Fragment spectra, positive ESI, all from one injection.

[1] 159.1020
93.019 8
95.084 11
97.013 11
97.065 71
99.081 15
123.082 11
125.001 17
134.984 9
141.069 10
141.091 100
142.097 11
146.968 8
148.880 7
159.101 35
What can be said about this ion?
C8H15O3+; most likely C8H14O3 as [M+H]+. No structure assigned. A better scan would help confirm this. Confidence 0.92. RT = 1.1 min.
Assigned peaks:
97.065 C6H9O+
99.081 C6H11O+
123.082 C8H11O+
141.091 C8H13O2+
159.101 C8H15O3+ (precursor)

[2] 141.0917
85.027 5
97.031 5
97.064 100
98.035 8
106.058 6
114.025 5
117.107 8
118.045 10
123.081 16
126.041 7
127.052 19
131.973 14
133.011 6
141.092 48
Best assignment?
Composition C8H13O2+; not identified further. A better scan would help confirm this. RT = 1.1 min

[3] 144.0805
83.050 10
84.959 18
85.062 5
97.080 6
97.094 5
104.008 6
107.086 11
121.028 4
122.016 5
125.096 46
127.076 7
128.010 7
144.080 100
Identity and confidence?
By mass alone: 127.076 C7H11O2+, 107.086 C8H11+, 83.050 C5H7O+. RT = 1.2 min

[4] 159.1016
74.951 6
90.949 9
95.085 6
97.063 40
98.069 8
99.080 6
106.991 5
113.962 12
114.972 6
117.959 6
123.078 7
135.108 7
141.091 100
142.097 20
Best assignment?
C8H15O3+; most likely C8H14O3 as [M+H]+. No structure assigned. A better scan would help confirm this. Confidence 0.91. RT = 1.1 min.
Assigned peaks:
95.085 C7H11+
99.080 C6H11O+
141.091 C8H13O2+

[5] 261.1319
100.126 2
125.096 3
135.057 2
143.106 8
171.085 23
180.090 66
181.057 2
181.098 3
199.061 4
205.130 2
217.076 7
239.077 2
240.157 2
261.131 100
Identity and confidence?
Ion formula probably C10H22NaO6+. Another ion of the same compound would help confirm this. RT = 1.0 min

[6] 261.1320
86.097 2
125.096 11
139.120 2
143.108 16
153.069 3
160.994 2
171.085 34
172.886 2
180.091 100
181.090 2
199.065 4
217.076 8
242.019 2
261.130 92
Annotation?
Ion formula probably C10H22NaO6+. Another ion of the same compound would help confirm this. RT = 1.0 min

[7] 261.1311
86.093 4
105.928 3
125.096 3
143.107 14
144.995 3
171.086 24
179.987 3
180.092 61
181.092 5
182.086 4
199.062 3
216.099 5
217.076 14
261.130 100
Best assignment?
Ion formula probably C10H22NaO6+. Another ion of the same compound would help confirm this. RT = 0.9 min

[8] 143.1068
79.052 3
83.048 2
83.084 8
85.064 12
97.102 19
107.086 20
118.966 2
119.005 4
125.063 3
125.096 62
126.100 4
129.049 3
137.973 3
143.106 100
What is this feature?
Composition C8H15O2+; not identified further. A better scan would help confirm this. Confidence 0.98. RT = 0.9 min.
Assigned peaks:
85.064 C5H9O+
97.102 C7H13+
107.086 C8H11+
125.096 C8H13O+
143.106 C8H15O2+ (precursor)

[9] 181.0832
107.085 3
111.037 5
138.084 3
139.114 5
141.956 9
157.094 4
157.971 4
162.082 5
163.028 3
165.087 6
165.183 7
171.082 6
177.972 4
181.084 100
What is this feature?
Ion formula probably C8H14NaO3+. Another ion of the same compound would help confirm this. RT = 1.0 min

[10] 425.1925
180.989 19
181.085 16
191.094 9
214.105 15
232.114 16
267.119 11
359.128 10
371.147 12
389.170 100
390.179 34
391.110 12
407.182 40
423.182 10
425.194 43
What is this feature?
Mass differences fit H2O to 407.182. RT = 1.1 min

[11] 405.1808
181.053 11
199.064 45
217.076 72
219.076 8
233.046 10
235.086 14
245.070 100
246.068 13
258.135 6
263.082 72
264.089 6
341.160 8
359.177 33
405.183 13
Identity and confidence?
Ion formula probably C24H25N2O4+. A better scan would help confirm this. Confidence 0.82. RT = 0.9 min.
Assigned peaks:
181.053 C12H7NO+•
217.076 C15H9N2+
219.076 C11H11N2O3+
246.068 C17H10O2+•
263.082 C16H11N2O2+
359.177 C23H23N2O2+
405.183 C24H25N2O4+ (precursor)

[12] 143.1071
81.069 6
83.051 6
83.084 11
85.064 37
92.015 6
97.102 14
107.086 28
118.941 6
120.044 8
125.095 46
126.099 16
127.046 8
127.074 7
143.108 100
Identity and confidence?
C8H15O2+; most likely C8H14O2 as [M+H]+. No structure assigned. Confidence 0.77. RT = 0.9 min.
Assigned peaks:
81.069 C6H9+
85.064 C5H9O+
97.102 C7H13+
107.086 C8H11+
125.095 C8H13O+
143.108 C8H15O2+ (precursor)

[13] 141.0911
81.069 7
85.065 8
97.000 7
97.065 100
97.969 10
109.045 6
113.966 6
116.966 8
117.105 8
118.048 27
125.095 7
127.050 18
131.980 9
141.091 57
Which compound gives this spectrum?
Composition C8H13O2+; not identified further. A better scan would help confirm this. Confidence 0.97. RT = 1.1 min.
Assigned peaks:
85.065 C5H9O+
97.065 C6H9O+
141.091 C8H13O2+ (precursor)

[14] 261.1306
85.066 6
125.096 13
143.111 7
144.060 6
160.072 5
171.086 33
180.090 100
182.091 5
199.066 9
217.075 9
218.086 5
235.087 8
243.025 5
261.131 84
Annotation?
Ion formula probably C10H22NaO6+. Another ion of the same compound would help confirm this. RT = 0.9 min

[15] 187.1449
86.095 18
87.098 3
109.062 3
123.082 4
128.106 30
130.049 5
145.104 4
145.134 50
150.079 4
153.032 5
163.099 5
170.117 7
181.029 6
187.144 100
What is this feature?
Ion formula probably C9H19N2O2+. A better scan would help confirm this. RT = 0.8 min

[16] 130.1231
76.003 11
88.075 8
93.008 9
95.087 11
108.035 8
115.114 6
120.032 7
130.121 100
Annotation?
Ion formula probably C7H16NO+. A better scan would help confirm this. RT = 1.2 min

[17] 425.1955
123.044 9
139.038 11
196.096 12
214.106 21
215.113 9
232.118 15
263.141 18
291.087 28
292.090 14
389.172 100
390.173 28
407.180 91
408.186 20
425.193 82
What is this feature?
Mass differences fit C6H10O5 to 263.141. By mass alone: 123.044 C7H7O2+. RT = 1.3 min

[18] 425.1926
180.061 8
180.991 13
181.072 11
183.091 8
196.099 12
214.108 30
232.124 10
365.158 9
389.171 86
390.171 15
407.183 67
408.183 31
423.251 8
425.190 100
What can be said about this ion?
Mass differences fit H2O to 407.183, 2 H2O to 389.171. RT = 1.2 min

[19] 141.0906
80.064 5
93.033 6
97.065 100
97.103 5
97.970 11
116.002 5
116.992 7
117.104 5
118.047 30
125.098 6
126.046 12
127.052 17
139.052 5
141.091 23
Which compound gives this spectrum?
Composition C8H13O2+; not identified further. A better scan would help confirm this. Confidence 0.97. RT = 1.0 min.
Assigned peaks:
93.033 C6H5O+
97.065 C6H9O+
141.091 C8H13O2+ (precursor)

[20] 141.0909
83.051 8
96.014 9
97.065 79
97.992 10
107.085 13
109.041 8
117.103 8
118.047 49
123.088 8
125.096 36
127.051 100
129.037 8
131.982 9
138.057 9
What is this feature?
Ion formula probably C8H13O2+. Much of the strong signal is not assigned to this ion. RT = 1.0 min

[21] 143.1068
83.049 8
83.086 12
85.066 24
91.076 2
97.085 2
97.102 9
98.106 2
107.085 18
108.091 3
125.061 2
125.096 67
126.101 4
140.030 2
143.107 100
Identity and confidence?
C8H15O2+; most likely C8H14O2 as [M+H]+. No structure assigned. Confidence 0.77. RT = 0.9 min.
Assigned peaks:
83.049 C5H7O+
83.086 C6H11+
85.066 C5H9O+
97.102 C7H13+
107.085 C8H11+
125.096 C8H13O+
143.107 C8H15O2+ (precursor)

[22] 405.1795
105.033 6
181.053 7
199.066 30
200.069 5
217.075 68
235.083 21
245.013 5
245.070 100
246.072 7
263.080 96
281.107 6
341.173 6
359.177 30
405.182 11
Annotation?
Ion formula probably C24H25N2O4+. A better scan would help confirm this. RT = 1.0 min

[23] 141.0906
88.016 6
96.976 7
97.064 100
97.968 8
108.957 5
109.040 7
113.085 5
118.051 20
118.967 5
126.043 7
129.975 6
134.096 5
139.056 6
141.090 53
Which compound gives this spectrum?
Composition C8H13O2+; not identified further. A better scan would help confirm this. Confidence 0.95. RT = 1.1 min.
Assigned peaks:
97.064 C6H9O+
141.090 C8H13O2+ (precursor)

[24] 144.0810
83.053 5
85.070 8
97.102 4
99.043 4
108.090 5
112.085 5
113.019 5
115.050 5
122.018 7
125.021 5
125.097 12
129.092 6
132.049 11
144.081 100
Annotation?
Ion formula probably C10H10N+. Another ion of the same compound would help confirm this. RT = 1.2 min

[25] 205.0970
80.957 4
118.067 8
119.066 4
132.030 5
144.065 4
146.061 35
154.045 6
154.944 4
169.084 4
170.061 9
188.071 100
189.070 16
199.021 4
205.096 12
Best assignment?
[M+H]+ of C11H12N2O2, probably Tryptophan, NC(Cc1c[nH]c2ccccc12)C(=O)O. Class: Indoles and derivatives. A better scan would help confirm this. Confidence 0.87. RT = 0.9 min.
Structure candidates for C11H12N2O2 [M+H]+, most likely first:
Tryptophan, NC(Cc1c[nH]c2ccccc12)C(=O)O 87%
not listed 13%
Assigned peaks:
146.061 C9H8NO+
170.061 C11H8NO+
188.071 C11H10NO2+
205.096 C11H13N2O2+ (precursor)

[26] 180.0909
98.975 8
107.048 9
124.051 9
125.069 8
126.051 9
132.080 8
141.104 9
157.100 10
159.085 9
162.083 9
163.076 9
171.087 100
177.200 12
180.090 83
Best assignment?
Unknown. RT = 0.9 min

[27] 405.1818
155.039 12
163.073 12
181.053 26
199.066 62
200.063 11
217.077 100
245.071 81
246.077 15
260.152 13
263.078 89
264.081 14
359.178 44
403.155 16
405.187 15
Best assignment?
Ion formula probably C24H25N2O4+. A better scan would help confirm this. RT = 0.9 min

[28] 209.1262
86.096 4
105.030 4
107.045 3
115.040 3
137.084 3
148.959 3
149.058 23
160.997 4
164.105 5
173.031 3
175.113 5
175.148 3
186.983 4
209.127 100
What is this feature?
[M+Na]+ of C9H18N2O2; a weak lead is N-(5-acetamidopentyl)acetamide, CC(=O)NCCCCCNC(C)=O or something close to it. Another ion of the same compound would help confirm this. Confidence 0.54. RT = 0.8 min.
Assigned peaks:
86.096 C5H12N+
137.084 C8H11NO+•
149.058 C7H10NaO2+
164.105 C8H15NNaO+
209.127 C9H18N2NaO2+ (precursor)

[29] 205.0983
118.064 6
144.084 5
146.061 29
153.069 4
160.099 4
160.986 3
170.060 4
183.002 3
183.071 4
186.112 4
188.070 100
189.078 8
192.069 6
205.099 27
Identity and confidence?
Tentatively Tryptophan, NC(Cc1c[nH]c2ccccc12)C(=O)O (C11H12N2O2, [M+H]+). A better scan would help confirm this. Confidence 0.66. RT = 0.9 min.
Structure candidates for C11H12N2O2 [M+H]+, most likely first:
Tryptophan, NC(Cc1c[nH]c2ccccc12)C(=O)O 66%
not listed 34%
Assigned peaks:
170.060 C11H8NO+
188.070 C11H10NO2+
205.099 C11H13N2O2+ (precursor)

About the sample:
Organism: Homo sapiens
MS platform: maXis
Material: feces
Data set: Danone fermentation study
Tags: fecal, fermentation, fermented foods
Repository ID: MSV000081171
